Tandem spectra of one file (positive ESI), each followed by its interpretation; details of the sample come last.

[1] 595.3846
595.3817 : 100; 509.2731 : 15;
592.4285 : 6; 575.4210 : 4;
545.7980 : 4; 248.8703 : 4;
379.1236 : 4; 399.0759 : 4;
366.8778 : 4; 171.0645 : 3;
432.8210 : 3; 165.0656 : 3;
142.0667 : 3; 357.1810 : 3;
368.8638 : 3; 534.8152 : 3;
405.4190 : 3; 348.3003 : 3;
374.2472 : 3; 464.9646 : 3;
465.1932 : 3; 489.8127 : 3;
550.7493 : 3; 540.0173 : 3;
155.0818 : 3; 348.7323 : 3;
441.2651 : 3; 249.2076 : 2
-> Best ion formula, uncertain: C31H56NaO9+. Another ion of the same compound would help confirm this. RT 8.1 min.

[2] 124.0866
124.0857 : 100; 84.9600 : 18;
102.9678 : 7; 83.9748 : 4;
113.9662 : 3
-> Best ion formula, uncertain: C6H10N3+. RT 8.5 min.

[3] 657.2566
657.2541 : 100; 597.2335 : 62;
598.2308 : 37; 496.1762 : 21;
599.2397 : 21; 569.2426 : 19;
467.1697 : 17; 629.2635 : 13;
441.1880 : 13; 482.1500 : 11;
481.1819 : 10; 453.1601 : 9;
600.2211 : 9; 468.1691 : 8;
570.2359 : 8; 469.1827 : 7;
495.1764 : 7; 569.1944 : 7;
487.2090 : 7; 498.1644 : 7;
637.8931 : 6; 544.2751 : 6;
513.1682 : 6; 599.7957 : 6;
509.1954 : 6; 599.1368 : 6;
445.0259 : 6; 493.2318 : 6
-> Neutral losses: CO to 629.2635, C2H4O2 to 597.2335. No confident formula. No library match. RT 8.5 min.

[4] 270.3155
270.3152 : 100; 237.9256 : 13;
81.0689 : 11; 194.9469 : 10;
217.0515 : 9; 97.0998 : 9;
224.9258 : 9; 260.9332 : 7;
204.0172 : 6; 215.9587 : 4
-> Best ion formula, uncertain: C18H40N+. RT 8.4 min.

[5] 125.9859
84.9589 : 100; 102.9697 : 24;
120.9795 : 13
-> Probably not a sample metabolite as such: calcium adduct ion, CaC3H4NO2+. Estimated probability 0.65. RT 8.4 min.

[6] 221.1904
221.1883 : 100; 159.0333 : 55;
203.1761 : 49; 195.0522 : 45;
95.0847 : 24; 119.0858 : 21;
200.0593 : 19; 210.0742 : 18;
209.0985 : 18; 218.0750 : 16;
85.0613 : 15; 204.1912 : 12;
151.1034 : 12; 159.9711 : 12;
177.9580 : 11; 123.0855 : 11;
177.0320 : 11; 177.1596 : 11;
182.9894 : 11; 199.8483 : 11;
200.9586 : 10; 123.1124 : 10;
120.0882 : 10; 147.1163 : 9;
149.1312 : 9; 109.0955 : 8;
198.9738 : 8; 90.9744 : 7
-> Best ion formula, uncertain: C15H25O+. Much of the strong signal is not assigned to this ion. RT 8.0 min.

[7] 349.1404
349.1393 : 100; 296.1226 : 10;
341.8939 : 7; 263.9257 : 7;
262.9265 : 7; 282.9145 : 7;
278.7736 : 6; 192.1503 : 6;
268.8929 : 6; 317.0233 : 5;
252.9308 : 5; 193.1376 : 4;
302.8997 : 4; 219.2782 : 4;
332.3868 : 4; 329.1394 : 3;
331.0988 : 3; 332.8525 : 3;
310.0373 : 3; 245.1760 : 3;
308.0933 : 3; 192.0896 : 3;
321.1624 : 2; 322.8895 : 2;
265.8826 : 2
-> Composition C20H22NaO4+; not identified further. Another ion of the same compound would help confirm this. RT 8.0 min.

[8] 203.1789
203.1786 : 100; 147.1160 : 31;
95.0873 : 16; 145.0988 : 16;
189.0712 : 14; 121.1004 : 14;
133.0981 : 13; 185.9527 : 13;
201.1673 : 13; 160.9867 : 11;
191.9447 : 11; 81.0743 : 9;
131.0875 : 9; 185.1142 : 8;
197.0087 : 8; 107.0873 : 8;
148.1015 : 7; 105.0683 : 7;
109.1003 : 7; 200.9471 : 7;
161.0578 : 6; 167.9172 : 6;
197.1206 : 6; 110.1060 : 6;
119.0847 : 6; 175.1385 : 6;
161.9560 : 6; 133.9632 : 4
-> Composition C15H23+; not identified further. RT 8.0 min.

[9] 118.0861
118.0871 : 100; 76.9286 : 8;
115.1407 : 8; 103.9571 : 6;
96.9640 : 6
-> Composition C5H12NO2+; not identified further. RT 8.2 min.

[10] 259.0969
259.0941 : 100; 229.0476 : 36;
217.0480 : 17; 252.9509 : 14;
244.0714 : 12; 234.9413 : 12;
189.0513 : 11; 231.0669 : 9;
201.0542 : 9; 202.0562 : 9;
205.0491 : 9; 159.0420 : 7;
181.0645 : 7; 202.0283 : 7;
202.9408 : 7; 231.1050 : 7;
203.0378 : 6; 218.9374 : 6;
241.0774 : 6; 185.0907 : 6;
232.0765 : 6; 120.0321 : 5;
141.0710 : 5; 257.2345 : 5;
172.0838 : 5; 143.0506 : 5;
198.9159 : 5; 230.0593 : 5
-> Composition C15H15O4+; not identified further. RT 8.1 min.

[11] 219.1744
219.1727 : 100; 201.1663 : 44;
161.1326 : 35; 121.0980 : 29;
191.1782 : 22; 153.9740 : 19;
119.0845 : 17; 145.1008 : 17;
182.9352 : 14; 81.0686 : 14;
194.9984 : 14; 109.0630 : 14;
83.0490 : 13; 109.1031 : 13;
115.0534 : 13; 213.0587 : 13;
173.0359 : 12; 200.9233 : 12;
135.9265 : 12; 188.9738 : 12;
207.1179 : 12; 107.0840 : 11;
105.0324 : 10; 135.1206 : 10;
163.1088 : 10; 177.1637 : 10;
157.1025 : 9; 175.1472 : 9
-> Composition C15H23O+; not identified further. RT 8.2 min.

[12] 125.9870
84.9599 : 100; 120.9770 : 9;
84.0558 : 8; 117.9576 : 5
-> Probably not a sample metabolite as such: calcium adduct ion, CaC3H4NO2+. This scan alone may not settle the call. Estimated probability 0.87. RT 7.9 min.

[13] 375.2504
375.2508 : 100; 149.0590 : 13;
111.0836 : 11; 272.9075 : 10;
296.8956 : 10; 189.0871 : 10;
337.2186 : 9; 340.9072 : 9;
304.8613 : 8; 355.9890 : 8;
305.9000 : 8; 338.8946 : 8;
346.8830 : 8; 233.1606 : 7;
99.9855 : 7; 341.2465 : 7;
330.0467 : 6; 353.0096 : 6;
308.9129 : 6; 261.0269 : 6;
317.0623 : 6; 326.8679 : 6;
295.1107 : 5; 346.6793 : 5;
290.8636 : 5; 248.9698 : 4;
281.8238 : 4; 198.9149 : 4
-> Best ion formula, uncertain: C21H36NaO4+. Another ion of the same compound would help confirm this. RT 8.1 min.

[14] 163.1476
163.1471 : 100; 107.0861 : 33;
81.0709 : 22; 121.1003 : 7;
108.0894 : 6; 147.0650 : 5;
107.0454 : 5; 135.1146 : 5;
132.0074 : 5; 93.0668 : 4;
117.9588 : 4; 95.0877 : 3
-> Composition C12H19+; not identified further. This scan alone may not settle the call. Estimated probability 0.98. RT 8.0 min.
Peak formulas, by exact mass: 163.1471 C12H19+ precursor; 121.1003 C9H13+; 107.0861 C8H11+; 81.0709 C6H9+

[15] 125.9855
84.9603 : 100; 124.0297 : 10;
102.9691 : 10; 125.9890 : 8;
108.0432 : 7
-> Probably not a sample metabolite as such: calcium adduct ion, CaC3H4NO2+. Estimated probability 0.89. RT 7.9 min.

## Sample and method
Species: Citrus sinensis
Instrument: maXis 4G
Preparation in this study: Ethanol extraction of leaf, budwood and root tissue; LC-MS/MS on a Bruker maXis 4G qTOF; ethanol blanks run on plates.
Sample metadata: disease rating: 3.5; material: Budwood; extract: ethanol; setting: orchard grove; genotype: rootstock Sour Orange; health: Sick; strain: Parson Brown scion
Study: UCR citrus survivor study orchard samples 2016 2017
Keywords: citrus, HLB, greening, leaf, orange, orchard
